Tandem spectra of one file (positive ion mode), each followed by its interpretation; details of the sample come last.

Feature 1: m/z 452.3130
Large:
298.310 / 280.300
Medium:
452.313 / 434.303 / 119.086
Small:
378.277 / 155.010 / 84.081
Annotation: Probably LPE O-17:1, C22H46NO6P, as [M+H]+. This scan alone may not settle the call. Estimated probability 0.82. Elutes at 5.2 min.
Peaks: 84.081 C5H10N+; 119.086 C9H11+; 155.010 C3H8O5P+; 280.300 C19H38N+; 298.310 C19H40NO+; 378.277 C19H41NO4P+ (loss of C3H6O2); 434.303 C22H45NO5P+ (loss of H2O); 452.313 C22H47NO6P+ (precursor)

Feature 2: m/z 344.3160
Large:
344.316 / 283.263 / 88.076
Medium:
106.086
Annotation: Tentatively N,N-bis(2-hydroxyethyl)hexadecanamide, CCCCCCCCCCCCCCCC(=O)N(CCO)CCO or a related isomer (C20H41NO3, [M+H]+). Class: Fatty Acyls. Estimated probability 0.65. Elutes at 5.1 min.
Ranked candidates for C20H41NO3 [M+H]+: N,N-bis(2-hydroxyethyl)hexadecanamide, CCCCCCCCCCCCCCCC(=O)N(CCO)CCO (65%); 2-(2-hydroxyethylamino)ethyl hexadecanoate, CCCCCCCCCCCCCCCC(=O)OCCNCCO (in silico) (4%); something else (31%)
Peaks: 88.076 C4H10NO+; 106.086 C4H12NO2+; 283.263 C18H35O2+ (loss of C2H7NO); 344.316 C20H42NO3+ (precursor)

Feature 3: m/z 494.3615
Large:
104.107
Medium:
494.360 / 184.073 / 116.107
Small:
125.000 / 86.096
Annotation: Best ion formula, uncertain: C25H53NO6P+. Class: Glycerophospholipids. Estimated probability 0.81. Elutes at 5.0 min.
Peaks: 86.096 C5H12N+; 104.107 C5H14NO+; 116.107 C6H14NO+; 125.000 C2H6O4P+; 184.073 C5H15NO4P+; 494.360 C25H53NO6P+ (precursor)

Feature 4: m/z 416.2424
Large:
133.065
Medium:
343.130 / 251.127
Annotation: Candidate ion formulas, none certain: C24H34NO5+, score 0.42. Elutes at 5.0 min.

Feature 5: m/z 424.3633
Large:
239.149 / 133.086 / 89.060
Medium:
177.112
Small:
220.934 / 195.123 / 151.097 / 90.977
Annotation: [M+NH4]+ of C22H46O6; probably Laureth-5, CCCCCCCCCCCCOCCOCCOCCOCCOCCO or a near isomer. Class: Organooxygen compounds. Estimated probability 0.78. Elutes at 5.4 min.
Ranked candidates for C22H46O6 [M+NH4]+: Laureth-5, CCCCCCCCCCCCOCCOCCOCCOCCOCCO (49%); CCCCCCCCCCC(C)OCCOCCOCCOCCOCCO (17%); CCCCCCCCCC(CC)OCCOCCOCCOCCOCCO (9%); CCCCCCCC(CCCC)OCCOCCOCCOCCOCCO (4%); something else (21%)
Peaks: 151.097 C6H15O4+; 195.123 C8H19O5+; 239.149 C10H23O6+

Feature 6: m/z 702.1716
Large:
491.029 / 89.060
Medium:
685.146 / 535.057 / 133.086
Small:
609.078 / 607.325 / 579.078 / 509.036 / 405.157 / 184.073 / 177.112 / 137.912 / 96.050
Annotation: Precursor loses NH3 to 685.146. Low-mass fragments fit 133.086 C6H13O3+, 89.060 C4H9O2+. Commonly read as 133.086 (polyethylene glycol unit), 89.060 (polyethylene glycol unit), though other structures fit. Elutes at 5.4 min.

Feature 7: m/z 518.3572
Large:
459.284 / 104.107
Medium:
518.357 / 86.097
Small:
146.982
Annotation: Probably LPC O-17:0, C25H54NO6P, as [M+Na]+. Estimated probability 0.74. Elutes at 5.2 min.
Peaks: 86.097 C5H12N+; 104.107 C5H14NO+; 146.982 C2H5NaO4P+; 459.284 C22H45NaO6P+ (loss of C3H9N); 518.357 C25H54NNaO6P+ (precursor)

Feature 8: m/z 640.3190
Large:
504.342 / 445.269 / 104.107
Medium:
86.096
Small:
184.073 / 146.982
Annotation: Low-mass fragments fit 104.107 C5H14NO+, 86.096 C5H12N+. Commonly read as 104.107 (choline), though other structures fit. Elutes at 5.0 min.

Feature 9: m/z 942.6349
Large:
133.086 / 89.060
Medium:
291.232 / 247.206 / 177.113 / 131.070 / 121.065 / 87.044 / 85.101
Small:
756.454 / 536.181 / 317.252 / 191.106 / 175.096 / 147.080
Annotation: Tentatively CCCCCCCCCc1ccc(OCCOCCOCCOCCOCCOCCOCCOCCOCCOCCOCCOCCOCCOCCOCCOCCO)cc1 or a related isomer (C47H88O17, [M+NH4]+). Estimated probability 0.52. Elutes at 5.3 min.
Ranked candidates for C47H88O17 [M+NH4]+: CCCCCCCCCc1ccc(OCCOCCOCCOCCOCCOCCOCCOCCOCCOCCOCCOCCOCCOCCOCCOCCO)cc1 (37%); CCCCCCC(C)(C)c1ccc(OCCOCCOCCOCCOCCOCCOCCOCCOCCOCCOCCOCCOCCOCCOCCOCCO)cc1 (7%); CCCCCC(C)(CC)c1ccc(OCCOCCOCCOCCOCCOCCOCCOCCOCCOCCOCCOCCOCCOCCOCCOCCO)cc1 (6%); CCCC(C)(CC(C)C)c1ccc(OCCOCCOCCOCCOCCOCCOCCOCCOCCOCCOCCOCCOCCOCCOCCOCCO)cc1 (6%); something else (44%)
Peaks: 85.101 C6H13+; 87.044 C4H7O2+; 89.060 C4H9O2+; 121.065 C8H9O+; 131.070 C6H11O3+; 133.086 C6H13O3+; 147.080 C10H11O+; 175.096 C8H15O4+; 177.113 C8H17O4+; 191.106 C12H15O2+; 247.206 C17H27O+; 291.232 C19H31O2+; 536.181 C18H34NO17+

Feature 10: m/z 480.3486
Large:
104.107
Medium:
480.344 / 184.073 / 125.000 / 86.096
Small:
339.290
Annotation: Low-mass fragments fit 104.107 C5H14NO+, 86.096 C5H12N+. Commonly read as 104.107 (choline), though other structures fit. Candidate ion formulas, none certain: C31H46NO3+, score 0.19; C26H51NNaO3S+, score 0.17. Elutes at 4.8 min.

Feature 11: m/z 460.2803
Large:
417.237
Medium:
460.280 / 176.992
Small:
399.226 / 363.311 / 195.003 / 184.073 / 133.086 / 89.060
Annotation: A weak lead: LPE O-16:1, C21H44NO6P, [M+Na]+. Estimated probability 0.53. Elutes at 5.0 min.
Peaks: 176.992 C3H7NaO5P+; 195.003 C3H9NaO6P+; 399.226 C19H37NaO5P+ (loss of C2H7NO); 417.237 C19H39NaO6P+ (loss of C2H5N); 460.280 C21H44NNaO6P+ (precursor)

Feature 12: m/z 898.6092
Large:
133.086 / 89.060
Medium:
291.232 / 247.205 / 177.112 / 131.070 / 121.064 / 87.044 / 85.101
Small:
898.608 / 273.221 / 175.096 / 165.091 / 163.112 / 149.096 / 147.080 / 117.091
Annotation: Tentatively CCCCCCCCCc1ccc(OCCOCCOCCOCCOCCOCCOCCOCCOCCOCCOCCOCCOCCOCCOCCO)cc1 or a related isomer (C45H84O16, [M+NH4]+). Estimated probability 0.52. Elutes at 5.3 min.
Ranked candidates for C45H84O16 [M+NH4]+: CCCCCCCCCc1ccc(OCCOCCOCCOCCOCCOCCOCCOCCOCCOCCOCCOCCOCCOCCOCCO)cc1 (39%); CCC(C)CCC(CC)c1ccc(OCCOCCOCCOCCOCCOCCOCCOCCOCCOCCOCCOCCOCCOCCOCCO)cc1 (4%); something else (57%)
Peaks: 85.101 C6H13+; 87.044 C4H7O2+; 89.060 C4H9O2+; 117.091 C6H13O2+; 121.064 C8H9O+; 131.070 C6H11O3+; 133.086 C6H13O3+; 147.080 C10H11O+; 149.096 C10H13O+; 163.112 C11H15O+; 165.091 C10H13O2+; 175.096 C8H15O4+; 177.112 C8H17O4+; 247.205 C17H27O+; 273.221 C19H29O+; 291.232 C19H31O2+; 898.608 C45H88NO16+ (precursor)

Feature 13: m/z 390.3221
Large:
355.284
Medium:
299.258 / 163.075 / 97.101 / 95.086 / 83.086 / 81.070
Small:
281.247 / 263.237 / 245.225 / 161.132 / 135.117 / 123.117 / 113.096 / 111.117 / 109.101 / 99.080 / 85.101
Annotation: Probably MG 18:1;O, C21H40O5, as [M+NH4]+. Estimated probability 0.72. Elutes at 5.3 min.
Peaks: 81.070 C6H9+; 83.086 C6H11+; 85.101 C6H13+; 95.086 C7H11+; 97.101 C7H13+; 99.080 C6H11O+; 109.101 C8H13+; 111.117 C8H15+; 113.096 C7H13O+; 123.117 C9H15+; 135.117 C10H15+; 161.132 C12H17+; 163.075 C10H11O2+; 245.225 C18H29+; 263.237 C18H31O+; 281.247 C18H33O2+; 299.258 C18H35O3+ (loss of C3H9NO2); 355.284 C21H39O4+ (loss of H2O + NH3)

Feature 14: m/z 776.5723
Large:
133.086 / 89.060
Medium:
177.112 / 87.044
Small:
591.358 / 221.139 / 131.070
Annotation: Best ion formula, uncertain: C38H82NO14+. Class: Organooxygen compounds. Estimated probability 0.50. Elutes at 5.5 min.
Ranked candidates for C38H78O14 [M+NH4]+: CCCCCCCCCCCCOCCOCCOCCOCCOCCOCCOCCOCCOCCOCCOCCOCCOCCO (42%); something else (58%)
Peaks: 87.044 C4H7O2+; 89.060 C4H9O2+; 131.070 C6H11O3+; 133.086 C6H13O3+; 177.112 C8H17O4+; 221.139 C10H21O5+; 591.358 C26H55O14+

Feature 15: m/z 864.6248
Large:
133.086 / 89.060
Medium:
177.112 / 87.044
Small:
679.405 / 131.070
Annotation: Tentatively CCCCCCCCCCCCOCCOCCOCCOCCOCCOCCOCCOCCOCCOCCOCCOCCOCCOCCOCCO or a related isomer (C42H86O16, [M+NH4]+). Estimated probability 0.52. Elutes at 5.4 min.
Ranked candidates for C42H86O16 [M+NH4]+: CCCCCCCCCCCCOCCOCCOCCOCCOCCOCCOCCOCCOCCOCCOCCOCCOCCOCCOCCO (52%); something else (48%)
Peaks: 87.044 C4H7O2+; 89.060 C4H9O2+; 131.070 C6H11O3+; 133.086 C6H13O3+; 177.112 C8H17O4+

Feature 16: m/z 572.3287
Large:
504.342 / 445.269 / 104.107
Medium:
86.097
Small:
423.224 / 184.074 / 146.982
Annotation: Low-mass fragments fit 104.107 C5H14NO+, 86.097 C5H12N+. Commonly read as 104.107 (choline), though other structures fit. Elutes at 5.0 min.

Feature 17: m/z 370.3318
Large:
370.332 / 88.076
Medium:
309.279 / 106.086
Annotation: A weak lead: FA 18:1 amide of diethanolamine, C22H43NO3, [M+H]+. Estimated probability 0.64. Elutes at 5.3 min.
Peaks: 88.076 C4H10NO+; 106.086 C4H12NO2+; 309.279 C20H37O2+ (loss of C2H7NO); 370.332 C22H44NO3+ (precursor)

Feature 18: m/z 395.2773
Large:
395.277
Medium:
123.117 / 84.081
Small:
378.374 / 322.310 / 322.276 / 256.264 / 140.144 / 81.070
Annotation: Low-mass fragments fit 140.144 C9H18N+, 123.117 C9H15+, 84.081 C5H10N+, 81.070 C6H9+. Commonly read as 84.081 (lysine or pipecolate immonium), though other structures fit. Elutes at 5.2 min.

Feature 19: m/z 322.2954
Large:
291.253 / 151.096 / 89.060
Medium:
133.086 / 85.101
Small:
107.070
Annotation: Tentatively 2-[2-(2-undecoxyethoxy)ethoxy]ethanol, CCCCCCCCCCCOCCOCCOCCO or a related isomer (C17H36O4, [M+NH4]+). Class: Organooxygen compounds. Estimated probability 0.67. Elutes at 5.0 min.
Ranked candidates for C17H36O4 [M+NH4]+: 2-[2-(2-undecoxyethoxy)ethoxy]ethanol, CCCCCCCCCCCOCCOCCOCCO (67%); 2-[2-[2-(9-methyldecoxy)ethoxy]ethoxy]ethanol, CC(C)CCCCCCCCOCCOCCOCCO (7%); something else (26%)
Peaks: 85.101 C6H13+; 107.070 C4H11O3+; 151.096 C6H15O4+; 291.253 C16H35O4+ (loss of CH5N)

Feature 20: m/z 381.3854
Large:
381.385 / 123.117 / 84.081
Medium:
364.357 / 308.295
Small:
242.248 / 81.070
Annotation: Best ion formula, uncertain: C24H49N2O+. Estimated probability 0.78. Elutes at 4.9 min.
Peaks: 81.070 C6H9+; 84.081 C5H10N+; 123.117 C9H15+; 242.248 C15H32NO+; 308.295 C20H38NO+ (loss of C4H11N); 364.357 C24H46NO+ (loss of NH3); 381.385 C24H49N2O+ (precursor)

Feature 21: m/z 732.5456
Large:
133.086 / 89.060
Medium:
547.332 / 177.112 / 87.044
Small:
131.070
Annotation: Tentatively CCCCCCCCCCCCOCCOCCOCCOCCOCCOCCOCCOCCOCCOCCOCCOCCO or a related isomer (C36H74O13, [M+NH4]+). Class: Organooxygen compounds. Estimated probability 0.53. Elutes at 5.5 min.
Ranked candidates for C36H74O13 [M+NH4]+: CCCCCCCCCCCCOCCOCCOCCOCCOCCOCCOCCOCCOCCOCCOCCOCCO (53%); something else (47%)
Peaks: 87.044 C4H7O2+; 89.060 C4H9O2+; 131.070 C6H11O3+; 133.086 C6H13O3+; 177.112 C8H17O4+; 547.332 C24H51O13+

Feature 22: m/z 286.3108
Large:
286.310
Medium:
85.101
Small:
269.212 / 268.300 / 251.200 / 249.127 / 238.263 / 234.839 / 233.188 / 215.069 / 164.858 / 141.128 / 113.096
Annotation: Best ion formula, uncertain: C18H40NO+. This scan alone may not settle the call. Elutes at 4.9 min.

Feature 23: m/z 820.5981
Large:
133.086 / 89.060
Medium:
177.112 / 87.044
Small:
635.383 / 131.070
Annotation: C40H86NO15+; most likely C40H82O15 as [M+NH4]+. No structure assigned. Class: Organooxygen compounds. This scan alone may not settle the call. Estimated probability 0.86. Elutes at 5.4 min.
Ranked candidates for C40H82O15 [M+NH4]+: CCCCCCCCCCCCOCCOCCOCCOCCOCCOCCOCCOCCOCCOCCOCCOCCOCCOCCO (44%); something else (56%)
Peaks: 87.044 C4H7O2+; 89.060 C4H9O2+; 131.070 C6H11O3+; 133.086 C6H13O3+; 177.112 C8H17O4+; 635.383 C28H59O15+

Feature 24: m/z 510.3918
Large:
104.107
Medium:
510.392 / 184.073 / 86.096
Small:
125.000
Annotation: Probably LPC O-18:0, C26H56NO6P, as [M+H]+. Estimated probability 0.77. Elutes at 5.6 min.
Peaks: 86.096 C5H12N+; 104.107 C5H14NO+; 125.000 C2H6O4P+; 184.073 C5H15NO4P+; 510.392 C26H57NO6P+ (precursor)

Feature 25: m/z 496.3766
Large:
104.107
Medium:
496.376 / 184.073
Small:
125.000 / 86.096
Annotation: Probably LPC O-17:0, C25H54NO6P, as [M+H]+. Estimated probability 0.80. Elutes at 5.3 min.
Peaks: 86.096 C5H12N+; 104.107 C5H14NO+; 125.000 C2H6O4P+; 184.073 C5H15NO4P+; 496.376 C25H55NO6P+ (precursor)

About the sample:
Organism: Tunicata
MS platform: 6545 Q-TOF LC/MS
Preparation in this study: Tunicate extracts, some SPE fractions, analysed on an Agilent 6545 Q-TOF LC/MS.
Method: Agilent 6545 Q-TOF LC/MS
Material: tunicate
Project: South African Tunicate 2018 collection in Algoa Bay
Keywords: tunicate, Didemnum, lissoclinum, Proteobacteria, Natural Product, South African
